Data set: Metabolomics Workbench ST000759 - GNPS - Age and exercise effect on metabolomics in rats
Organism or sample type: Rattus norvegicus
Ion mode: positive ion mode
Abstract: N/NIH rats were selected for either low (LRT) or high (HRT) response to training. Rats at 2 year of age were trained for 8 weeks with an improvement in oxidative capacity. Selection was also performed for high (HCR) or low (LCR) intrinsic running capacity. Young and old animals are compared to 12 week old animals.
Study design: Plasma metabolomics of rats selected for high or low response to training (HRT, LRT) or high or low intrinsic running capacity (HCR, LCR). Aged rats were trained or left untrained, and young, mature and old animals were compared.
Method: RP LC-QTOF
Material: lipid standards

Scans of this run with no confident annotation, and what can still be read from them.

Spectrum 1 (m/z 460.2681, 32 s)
> 74.0980 = 0.03 = C4H12N+
> 107.0865 = 0.01
> 119.0859 = 0.31 = C9H11+
> 135.0807 = 0.09 = C9H11O+
> 147.0655 = 0.02
> 281.1400 = 0.06 = C15H21O5+
> 295.1212 = 0.02
> 397.2061 = 0.02
> 415.2107 = 0.52 = C24H31O6+
> 460.2700 = 1.00 = precursor
Annotation: Best ion formula, uncertain: C26H38NO6+. Confidence 0.59.

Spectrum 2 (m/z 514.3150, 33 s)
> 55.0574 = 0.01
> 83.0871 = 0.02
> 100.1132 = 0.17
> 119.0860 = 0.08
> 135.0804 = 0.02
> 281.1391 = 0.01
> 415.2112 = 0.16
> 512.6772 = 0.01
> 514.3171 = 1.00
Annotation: By mass alone: 100.1132 C6H14N+, 83.0871 C6H11+. Candidate ion formulas, none certain: C30H44NO6+ (90% of fragment height).

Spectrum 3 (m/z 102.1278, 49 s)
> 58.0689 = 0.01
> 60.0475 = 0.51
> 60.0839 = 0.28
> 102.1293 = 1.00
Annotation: Best ion formula, uncertain: C6H16N+.

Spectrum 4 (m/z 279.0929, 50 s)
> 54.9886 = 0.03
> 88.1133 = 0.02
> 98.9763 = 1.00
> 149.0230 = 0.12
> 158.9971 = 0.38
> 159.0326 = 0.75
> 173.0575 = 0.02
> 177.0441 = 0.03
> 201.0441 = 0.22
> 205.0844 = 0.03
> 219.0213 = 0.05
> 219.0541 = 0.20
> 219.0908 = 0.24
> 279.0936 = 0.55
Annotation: Reads as metal adduct ion. Confidence 0.62.

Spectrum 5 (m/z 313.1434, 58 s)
> 65.0397 = 0.02
> 91.0549 = 0.71 = C7H7+
> 121.0290 = 0.05 = C7H5O2+
> 149.0233 = 1.00 = C8H5O3+
> 205.0845 = 0.32 = C12H13O3+
> 239.0654 = 0.03
> 313.1411 = 0.35 = precursor
Annotation: [M+H]+ of C19H20O4; probably Benzyl butyl phthalate, CCCCOC(=O)c1ccccc1C(=O)OCc1ccccc1 or a near isomer. Class: Benzene and substituted derivatives. Confidence 0.81.
Possible structures for C19H20O4 [M+H]+ (probability): 45% Benzyl butyl phthalate, CCCCOC(=O)c1ccccc1C(=O)OCc1ccccc1; 55% something else

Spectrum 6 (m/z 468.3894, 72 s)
> 88.1144 = 0.01
> 89.0586 = 0.05
> 133.0847 = 0.17
> 265.1609 = 0.02
> 283.1749 = 0.46 = C12H27O7+
> 283.1963 = 0.02
> 451.3621 = 0.14 = C24H51O7+
> 451.3743 = 0.10
> 468.3879 = 1.00 = precursor
Annotation: Tentatively Hexaethylene glycol monododecyl ether, CCCCCCCCCCCCOCCOCCOCCOCCOCCOCCO or a related isomer (C24H50O7, [M+NH4]+). Class: Organooxygen compounds. Confidence 0.51.
Possible structures for C24H50O7 [M+NH4]+ (probability): 27% Hexaethylene glycol monododecyl ether, CCCCCCCCCCCCOCCOCCOCCOCCOCCOCCO; 4% CCCCCCCCCCC(C)OCCOCCOCCOCCOCCOCCO (in silico); 3% CCCCCCCC(CCCC)OCCOCCOCCOCCOCCOCCO; 66% something else

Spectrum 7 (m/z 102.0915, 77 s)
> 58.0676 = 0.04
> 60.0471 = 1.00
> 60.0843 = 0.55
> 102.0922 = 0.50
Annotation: Best ion formula, uncertain: C5H12NO+.

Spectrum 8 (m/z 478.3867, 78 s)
> 88.1129 = 0.96 = C5H14N+
> 281.0421 = 0.06
> 373.2198 = 0.02
> 478.3862 = 1.00 = precursor
Annotation: Best ion formula, uncertain: C29H52NO4+. Class: Steroids and steroid derivatives. Confidence 0.72.

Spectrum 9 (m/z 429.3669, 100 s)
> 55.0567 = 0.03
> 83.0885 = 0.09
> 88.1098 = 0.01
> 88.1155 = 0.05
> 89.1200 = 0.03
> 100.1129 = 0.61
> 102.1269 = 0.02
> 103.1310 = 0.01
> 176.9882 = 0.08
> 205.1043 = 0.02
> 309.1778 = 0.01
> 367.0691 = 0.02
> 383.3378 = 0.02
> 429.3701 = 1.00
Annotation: By mass alone: 100.1129 C6H14N+. Candidate ion formulas, none certain: C24H49N2O4+ (34% of fragment height).

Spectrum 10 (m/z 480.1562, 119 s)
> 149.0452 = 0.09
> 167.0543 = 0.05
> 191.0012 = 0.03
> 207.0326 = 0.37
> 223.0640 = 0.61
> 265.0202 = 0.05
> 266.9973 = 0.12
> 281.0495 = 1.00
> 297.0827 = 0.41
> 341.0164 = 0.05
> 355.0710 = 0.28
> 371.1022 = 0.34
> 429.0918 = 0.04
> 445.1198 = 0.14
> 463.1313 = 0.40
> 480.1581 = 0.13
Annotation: Precursor loses NH3 to 463.1313, H2O + NH3 to 445.1198. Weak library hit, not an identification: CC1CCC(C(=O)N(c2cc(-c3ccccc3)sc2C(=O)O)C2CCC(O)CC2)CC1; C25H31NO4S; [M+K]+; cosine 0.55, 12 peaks.

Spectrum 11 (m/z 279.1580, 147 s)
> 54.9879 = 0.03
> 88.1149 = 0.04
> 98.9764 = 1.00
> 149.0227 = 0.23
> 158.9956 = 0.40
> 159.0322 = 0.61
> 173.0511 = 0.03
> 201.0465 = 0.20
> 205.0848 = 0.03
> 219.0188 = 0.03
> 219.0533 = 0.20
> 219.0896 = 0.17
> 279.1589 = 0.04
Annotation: Best ion formula, uncertain: C16H23O4+. Possibly formed in the source. Some main peaks are unassigned, so the spectrum may be mixed.

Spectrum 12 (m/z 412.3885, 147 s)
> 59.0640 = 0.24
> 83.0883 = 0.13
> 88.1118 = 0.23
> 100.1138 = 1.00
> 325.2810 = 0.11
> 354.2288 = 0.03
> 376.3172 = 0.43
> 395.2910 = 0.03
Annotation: By mass alone: 100.1138 C6H14N+, 88.1118 C5H14N+.

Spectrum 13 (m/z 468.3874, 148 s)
> 88.1116 = 0.03
> 89.0607 = 0.05
> 133.0861 = 0.13
> 177.1137 = 0.06
> 195.1234 = 0.05 = C8H19O5+
> 221.1418 = 0.02
> 283.1747 = 0.50 = C12H27O7+
> 451.3603 = 0.25 = C24H51O7+
> 468.3922 = 1.00 = precursor
Annotation: Tentatively Hexaethylene glycol monododecyl ether, CCCCCCCCCCCCOCCOCCOCCOCCOCCOCCO or a related isomer (C24H50O7, [M+NH4]+). Class: Organooxygen compounds. Confidence 0.51.
Possible structures for C24H50O7 [M+NH4]+ (probability): 27% Hexaethylene glycol monododecyl ether, CCCCCCCCCCCCOCCOCCOCCOCCOCCOCCO; 4% CCCCCCCCCCC(C)OCCOCCOCCOCCOCCOCCO (in silico); 3% CCCCCCCC(CCCC)OCCOCCOCCOCCOCCOCCO; 66% something else

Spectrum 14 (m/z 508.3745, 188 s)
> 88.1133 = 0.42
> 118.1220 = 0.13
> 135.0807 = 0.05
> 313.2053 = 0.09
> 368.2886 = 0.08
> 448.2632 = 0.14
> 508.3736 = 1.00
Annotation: By mass alone: 118.1220 C6H16NO+, 88.1133 C5H14N+.

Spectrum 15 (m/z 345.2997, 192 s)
> 57.0732 = 0.06
> 71.0884 = 0.09
> 83.0885 = 0.04
> 95.0877 = 0.05
> 98.9878 = 0.04
> 109.1033 = 0.07
> 181.0143 = 0.11
> 199.0338 = 0.04
> 225.0131 = 0.10
> 252.0130 = 0.07
> 253.2540 = 0.33 = C17H33O+
> 262.9784 = 0.08
> 262.9845 = 0.08
> 327.2908 = 1.00 = C20H39O3+
> 328.0132 = 0.10
> 328.0268 = 0.06
> 328.0820 = 0.51
> 345.3029 = 0.43 = precursor
Annotation: C20H41O4+; most likely C20H40O4 as [M+H]+. No structure assigned. This scan alone may not settle the call. Confidence 0.84.

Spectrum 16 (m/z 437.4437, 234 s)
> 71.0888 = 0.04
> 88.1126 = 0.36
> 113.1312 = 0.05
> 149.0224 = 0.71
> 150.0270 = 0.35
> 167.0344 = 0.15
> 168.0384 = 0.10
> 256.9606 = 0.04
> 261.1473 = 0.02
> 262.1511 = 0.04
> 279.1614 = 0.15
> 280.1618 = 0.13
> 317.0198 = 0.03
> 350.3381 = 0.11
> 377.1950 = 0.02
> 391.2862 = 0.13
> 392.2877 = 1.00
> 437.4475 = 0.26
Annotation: By mass alone: 113.1312 C8H17+, 88.1126 C5H14N+.

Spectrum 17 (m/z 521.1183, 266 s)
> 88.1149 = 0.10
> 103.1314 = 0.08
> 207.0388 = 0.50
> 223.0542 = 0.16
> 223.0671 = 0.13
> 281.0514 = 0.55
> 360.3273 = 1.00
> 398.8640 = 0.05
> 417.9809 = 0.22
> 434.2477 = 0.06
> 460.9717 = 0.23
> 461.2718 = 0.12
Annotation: Reads as siloxane background ion. This scan alone may not settle the call. Confidence 0.93.

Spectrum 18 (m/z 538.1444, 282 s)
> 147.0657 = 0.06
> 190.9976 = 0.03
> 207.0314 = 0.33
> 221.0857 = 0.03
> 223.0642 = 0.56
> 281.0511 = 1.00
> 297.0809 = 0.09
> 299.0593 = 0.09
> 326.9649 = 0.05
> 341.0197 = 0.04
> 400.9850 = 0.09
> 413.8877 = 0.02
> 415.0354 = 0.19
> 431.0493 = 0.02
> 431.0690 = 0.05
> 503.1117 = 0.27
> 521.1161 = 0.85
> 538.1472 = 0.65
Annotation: Reads as siloxane background ion. Confidence 0.95.

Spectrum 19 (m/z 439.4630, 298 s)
> 88.1130 = 1.00 = C5H14N+
> 102.1298 = 0.05
> 133.0906 = 0.04
> 149.0274 = 0.05
> 177.1076 = 0.02
> 214.9547 = 0.06
> 239.1492 = 0.04
> 240.1634 = 0.03
> 259.0550 = 0.02
> 269.1608 = 0.02
> 352.3588 = 0.36 = C23H46NO+
> 356.2115 = 0.02
> 422.3281 = 0.05
> 422.3651 = 0.08
> 439.4594 = 0.73 = precursor
Annotation: Composition C28H59N2O+; not identified further. This scan alone may not settle the call. Confidence 0.93.

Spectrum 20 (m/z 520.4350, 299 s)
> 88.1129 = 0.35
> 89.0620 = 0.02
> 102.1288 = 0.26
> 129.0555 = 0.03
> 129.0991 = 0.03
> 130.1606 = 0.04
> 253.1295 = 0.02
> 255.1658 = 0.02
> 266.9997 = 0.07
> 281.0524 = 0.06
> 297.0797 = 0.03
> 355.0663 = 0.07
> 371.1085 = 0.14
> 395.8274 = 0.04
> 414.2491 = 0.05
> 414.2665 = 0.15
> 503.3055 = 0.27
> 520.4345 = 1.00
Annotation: By mass alone: 130.1606 C8H20N+, 102.1288 C6H16N+, 88.1129 C5H14N+.

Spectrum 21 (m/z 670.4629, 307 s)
> 59.0605 = 0.03
> 119.0855 = 0.12 = C9H11+
> 135.0797 = 0.02
> 239.2382 = 0.08 = C16H31O+
> 280.1006 = 0.03
> 367.2788 = 0.07
> 385.2946 = 0.47 = C22H41O5+
> 501.3528 = 0.24 = C31H49O5+
> 519.3669 = 0.71 = C31H51O6+
> 555.3701 = 0.03
> 563.1354 = 0.02
> 610.2072 = 0.02
> 652.4526 = 0.02
> 653.4412 = 0.95 = C40H61O7+
> 670.4655 = 1.00 = precursor
Annotation: Best ion formula, uncertain: C40H64NO7+. Confidence 0.62.

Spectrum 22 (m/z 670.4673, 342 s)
> 105.0703 = 0.10 = C8H9+
> 413.3246 = 0.06 = C24H45O5+
> 533.3814 = 0.07 = C32H53O6+
> 547.3630 = 0.03
> 653.4387 = 1.00 = C40H61O7+
> 670.4637 = 0.59 = precursor
Annotation: Tentatively CCCCCCCCCCCCCCCCCC(=O)OCC(O)C1OC(c2ccc(C)cc2)OC2COC(c3ccc(C)cc3)OC21 or a related isomer (C40H60O7, [M+NH4]+). Confidence 0.59.
Possible structures for C40H60O7 [M+NH4]+ (probability): 59% CCCCCCCCCCCCCCCCCC(=O)OCC(O)C1OC(c2ccc(C)cc2)OC2COC(c3ccc(C)cc3)OC21; 41% something else

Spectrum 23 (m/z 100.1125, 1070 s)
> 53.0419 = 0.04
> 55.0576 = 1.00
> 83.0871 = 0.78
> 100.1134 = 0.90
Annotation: Composition C6H14N+; not identified further.

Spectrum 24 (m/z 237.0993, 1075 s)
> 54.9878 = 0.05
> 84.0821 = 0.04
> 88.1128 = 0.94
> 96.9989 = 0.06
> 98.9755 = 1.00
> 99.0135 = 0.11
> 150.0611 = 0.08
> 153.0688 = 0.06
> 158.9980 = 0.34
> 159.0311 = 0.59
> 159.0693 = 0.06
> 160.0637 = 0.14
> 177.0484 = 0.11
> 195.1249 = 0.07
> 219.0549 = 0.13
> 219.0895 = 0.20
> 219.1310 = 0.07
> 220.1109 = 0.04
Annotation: Reads as metal adduct ion. Confidence 0.64.

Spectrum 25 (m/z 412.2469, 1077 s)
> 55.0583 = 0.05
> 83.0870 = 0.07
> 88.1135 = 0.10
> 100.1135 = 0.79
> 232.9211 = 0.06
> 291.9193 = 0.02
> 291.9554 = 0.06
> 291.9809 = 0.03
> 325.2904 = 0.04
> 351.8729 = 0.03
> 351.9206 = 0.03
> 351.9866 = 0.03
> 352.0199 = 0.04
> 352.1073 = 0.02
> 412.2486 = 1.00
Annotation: By mass alone: 100.1135 C6H14N+, 88.1135 C5H14N+, 83.0870 C6H11+. Candidate ion formulas, none certain: C25H34NO4+ (41% of fragment height).

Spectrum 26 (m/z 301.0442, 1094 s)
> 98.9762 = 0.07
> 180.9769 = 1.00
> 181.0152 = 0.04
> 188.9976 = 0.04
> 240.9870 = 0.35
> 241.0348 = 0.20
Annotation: Reads as inorganic or metal-containing ion. Confidence 0.80.
